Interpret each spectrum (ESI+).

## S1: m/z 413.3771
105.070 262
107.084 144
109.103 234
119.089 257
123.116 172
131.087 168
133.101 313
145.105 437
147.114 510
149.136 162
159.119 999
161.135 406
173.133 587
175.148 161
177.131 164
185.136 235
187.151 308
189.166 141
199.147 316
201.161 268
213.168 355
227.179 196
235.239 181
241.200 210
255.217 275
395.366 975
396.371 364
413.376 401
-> Small ions: 173.133 C13H17+, 131.087 C10H11+, 105.070 C8H9+. Retention 6.7 min.

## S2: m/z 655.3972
135.112 29
184.076 72
317.198 48 C16H29O6+
321.122 67
321.183 983
322.185 144
323.165 79
323.203 110 C22H27O2+
337.172 210
337.235 395 C18H34NaO4+
338.148 32
338.186 67
338.244 56
339.096 48
339.192 999 C20H28NaO3+
339.248 139
340.194 235
340.244 42
341.205 221
351.242 35
357.202 67 C20H30NaO4+
358.206 33
362.214 31
385.180 32
621.976 32
622.023 50
653.353 39
653.411 41
-> Tentative composition C40H56NaO6+. Retention 5.7 min.

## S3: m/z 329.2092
95.084 66
107.086 32
145.062 30
147.118 62 C11H15+
157.066 30
159.153 32
171.081 151 C12H11O+
172.083 55
173.096 43 C12H13O+
181.105 64
185.097 40
187.053 45
187.111 999 C13H15O+
188.119 129
189.163 35
197.094 33
199.115 72
205.088 32
209.132 33
213.128 276 C15H17O+
214.135 30
227.144 156 C16H19O+
228.152 46
254.194 31
269.190 78 C19H25O+ loss of C2H4O2
270.253 32
327.077 55
327.232 43
-> [M+H]+ of C21H28O3; best candidate, uncertain: methyl 7-oxodehydroabietate, COC(=O)C1(C)CCCC2(C)c3ccc(C(C)C)cc3C(=O)CC12. Retention 6.6 min.
Chance of each structure for C21H28O3 [M+H]+: 0.51 methyl 7-oxodehydroabietate, COC(=O)C1(C)CCCC2(C)c3ccc(C(C)C)cc3C(=O)CC12; 0.04 Cc1c(C(C)C)ccc2c1C(=O)CC1C(C)(C(=O)O)CCCC21C; 0.45 other

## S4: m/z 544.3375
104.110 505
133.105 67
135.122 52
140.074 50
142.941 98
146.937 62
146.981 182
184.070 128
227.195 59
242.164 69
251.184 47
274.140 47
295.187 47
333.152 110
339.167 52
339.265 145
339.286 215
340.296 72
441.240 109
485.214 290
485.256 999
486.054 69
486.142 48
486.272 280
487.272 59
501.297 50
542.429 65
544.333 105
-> Tentative composition C28H51NO7P+. Retention 6.1 min.

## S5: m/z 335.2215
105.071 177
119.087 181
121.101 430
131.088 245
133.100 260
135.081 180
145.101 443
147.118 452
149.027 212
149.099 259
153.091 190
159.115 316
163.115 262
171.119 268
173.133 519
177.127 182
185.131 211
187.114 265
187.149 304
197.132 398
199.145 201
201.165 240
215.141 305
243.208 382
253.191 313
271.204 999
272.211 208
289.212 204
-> Ion C20H31O4+, likely [M+H]+ of C20H30O4; structure open. Retention 5.1 min.

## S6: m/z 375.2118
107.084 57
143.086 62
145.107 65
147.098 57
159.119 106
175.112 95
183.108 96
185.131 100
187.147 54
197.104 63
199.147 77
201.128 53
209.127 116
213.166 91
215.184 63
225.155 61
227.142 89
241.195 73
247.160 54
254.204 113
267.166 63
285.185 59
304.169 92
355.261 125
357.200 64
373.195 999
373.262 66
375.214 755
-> Tentative composition C20H32NaO5+. Much of the strong signal is not assigned to this ion. Retention 5.0 min.

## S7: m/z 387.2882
115.076 389 C6H11O2+
119.086 351 C9H11+
133.102 276 C10H13+
145.101 460 C11H13+
147.115 340
157.103 220
159.118 590 C12H15+
161.133 255 C12H17+
171.116 431 C13H15+
183.116 244 C14H15+
185.130 624
187.151 237
199.147 662 C15H19+
201.159 295
209.132 387 C16H17+
211.148 460 C16H19+
213.161 682
225.161 227
227.142 645 C16H19O+
227.179 428 C17H23+
237.168 321
241.195 266 C18H25+
254.200 303
259.171 243 C17H23O2+
319.244 296 C24H31+ loss of CH8O3
337.257 243
369.279 999 C25H37O2+ loss of H2O
370.286 390
-> [M+H-2H2O]+ of C25H42O5, probably Cholic Acid, Methyl Ester, COC(=O)CCC(C)C1CCC2C3C(O)CC4CC(O)CCC4(C)C3CC(O)C12C. Likely class: Steroids and steroid derivatives. Retention 5.6 min.
Chance of each structure for C25H42O5 [M+H-2H2O]+: 0.89 Cholic Acid, Methyl Ester, COC(=O)CCC(C)C1CCC2C3C(O)CC4CC(O)CCC4(C)C3CC(O)C12C; 0.11 other

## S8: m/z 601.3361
98.988 79
155.011 154 C3H8O5P+
173.024 67
184.071 27
261.040 70
267.263 32
335.080 26
341.303 999 C21H41O3+
342.307 237
343.311 36
-> Likely the lipid LPI 18:0 (C27H53O12P, [M+H]+). Retention 6.7 min.

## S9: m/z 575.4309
107.090 73
109.105 69
133.106 95
135.118 78 C10H15+
145.102 98 C11H13+
147.119 147
148.123 75
149.134 83 C11H17+
159.119 263 C12H15+
161.134 152 C12H17+
163.152 79
173.135 182
175.152 80
177.131 80
187.151 86
191.140 103
199.147 79 C15H19+
201.162 71 C15H21+
213.164 116 C16H21+
215.187 126
227.180 76 C17H23+
241.195 119 C18H25+
255.211 149 C19H27+
353.321 105 C26H41+
395.369 999 C29H47+
396.373 277
413.376 739 C29H49O+
414.377 273
-> Tentative composition C35H59O6+. Retention 6.7 min.

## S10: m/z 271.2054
105.075 27
107.085 38 C8H11+
109.102 179 C8H13+
121.103 39 C9H13+
123.122 38
133.101 40 C10H13+
135.082 96 C9H11O+
136.085 20
143.087 20 C11H11+
147.083 17
147.120 19
149.096 39 C10H13O+
159.113 17
163.112 88 C11H15O+
169.104 28
175.114 23
182.112 27
183.116 29 C14H15+ loss of C5H12O
187.112 64 C13H15O+ loss of C6H12
187.147 17 C14H19+ loss of C5H8O
189.120 29
201.122 23
211.150 20 C16H19+ loss of C3H8O
213.131 20
215.147 43
253.200 16
256.182 46
271.206 999 C19H27O+ (precursor)
-> Tentative composition C19H27O+. Retention 6.7 min.

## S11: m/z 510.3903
97.106 23
98.985 40 H4O4P+
104.108 487 C5H14NO+
105.115 40
107.073 34
109.104 32
121.103 48
123.116 22
125.001 139 C2H6O4P+
135.116 45
146.923 22
155.011 92 C3H8O5P+
155.075 21
173.131 36
184.019 47
184.075 999
185.077 52
315.168 26
339.285 315
340.287 65
341.300 39
342.299 26
381.191 22
507.250 25
507.331 232
508.324 96
508.389 22
510.396 225 C26H57NO6P+ (precursor)
-> Likely the lipid LPC O-18:0 (C26H56NO6P, [M+H]+). Retention 6.6 min.

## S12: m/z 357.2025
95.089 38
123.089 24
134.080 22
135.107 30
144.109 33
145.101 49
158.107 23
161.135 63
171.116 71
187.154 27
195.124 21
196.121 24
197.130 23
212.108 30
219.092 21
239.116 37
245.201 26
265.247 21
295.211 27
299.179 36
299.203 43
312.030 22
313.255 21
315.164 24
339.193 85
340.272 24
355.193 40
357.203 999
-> Tentative composition C20H30NaO4+. Retention 5.1 min.

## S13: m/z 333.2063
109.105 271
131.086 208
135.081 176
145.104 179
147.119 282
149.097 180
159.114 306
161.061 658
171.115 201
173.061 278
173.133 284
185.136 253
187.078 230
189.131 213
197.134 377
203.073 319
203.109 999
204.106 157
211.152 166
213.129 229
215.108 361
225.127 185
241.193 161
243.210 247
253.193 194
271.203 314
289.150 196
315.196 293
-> Ion C20H29O4+, likely [M+H]+ of C20H28O4; structure open. Retention 5.0 min.

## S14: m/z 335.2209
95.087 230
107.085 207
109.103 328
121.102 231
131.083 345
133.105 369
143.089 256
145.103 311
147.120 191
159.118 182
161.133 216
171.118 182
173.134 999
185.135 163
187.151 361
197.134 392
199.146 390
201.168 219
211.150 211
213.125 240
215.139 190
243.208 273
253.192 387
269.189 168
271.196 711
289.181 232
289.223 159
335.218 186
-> Ion C20H31O4+, likely [M+H]+ of C20H30O4; structure open. Much of the strong signal is not assigned to this ion. Retention 5.3 min.

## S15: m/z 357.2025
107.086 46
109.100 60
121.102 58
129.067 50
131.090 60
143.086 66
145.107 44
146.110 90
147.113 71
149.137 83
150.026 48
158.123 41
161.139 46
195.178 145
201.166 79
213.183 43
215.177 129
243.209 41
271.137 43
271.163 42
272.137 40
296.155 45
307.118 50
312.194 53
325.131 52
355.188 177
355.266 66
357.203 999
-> Ion formula C20H30NaO4+; adduct and structure open. This ion alone may not settle the call. Retention 5.1 min.

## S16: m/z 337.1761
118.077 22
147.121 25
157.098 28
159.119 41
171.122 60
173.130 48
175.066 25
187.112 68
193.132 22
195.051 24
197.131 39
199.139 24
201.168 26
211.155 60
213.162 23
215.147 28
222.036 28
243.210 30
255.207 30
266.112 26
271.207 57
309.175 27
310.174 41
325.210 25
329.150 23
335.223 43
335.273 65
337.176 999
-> Ion formula C20H26NaO3+; adduct and structure open. This ion alone may not settle the call. Retention 5.8 min.

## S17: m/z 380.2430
119.086 99 C9H11+
121.105 119
131.087 138 C10H11+
135.120 82
159.120 75
163.075 85 C10H11O2+
173.135 93 C13H17+
175.108 127
181.083 104
181.124 87 C11H17O2+
183.112 172
184.077 99 C12H10NO+
185.133 182 C14H17+
197.131 80 C15H17+
199.102 75
201.163 75 C15H21+
213.165 74 C16H21+
235.125 128
239.181 165 C18H23+
241.198 136 C18H25+
243.170 184
267.171 240
285.184 999 C19H25O2+ loss of C2H9NO3
286.198 190
299.184 75 C16H27O5+ loss of C5H7N
299.210 85
313.185 87
317.200 102
-> Tentative composition C21H34NO5+. Retention 5.5 min.

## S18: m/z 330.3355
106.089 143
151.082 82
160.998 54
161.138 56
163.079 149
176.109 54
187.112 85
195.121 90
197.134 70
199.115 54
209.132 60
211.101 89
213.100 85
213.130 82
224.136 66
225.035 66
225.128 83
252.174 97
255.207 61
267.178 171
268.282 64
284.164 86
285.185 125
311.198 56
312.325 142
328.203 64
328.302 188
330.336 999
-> Tentative composition C20H44NO2+. Retention 5.7 min.

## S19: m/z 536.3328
104.109 128
124.994 21
148.005 129
171.109 24
181.029 22
184.074 999 C5H15NO4P+
185.079 59
186.081 36
189.080 33
208.070 22
213.159 23
227.173 21
236.086 26
251.171 22
258.095 41
337.283 21
413.282 39
418.183 28
439.309 52
462.263 29
479.276 22
484.200 21
484.248 81
502.252 46
503.256 25
518.326 37
534.190 21
536.325 120
-> Tentative composition C26H51NO8P+. Likely class: Glycerophospholipids. Retention 5.2 min.

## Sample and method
Source given for the study: animalia
Instrument: maXis
Preparation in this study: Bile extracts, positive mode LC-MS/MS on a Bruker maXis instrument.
Method: positive mode LC-MS/MS, maXis
Material: bile
Study: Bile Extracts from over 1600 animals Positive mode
Keywords: Bile Acids, Animals, Bile Salts
Repository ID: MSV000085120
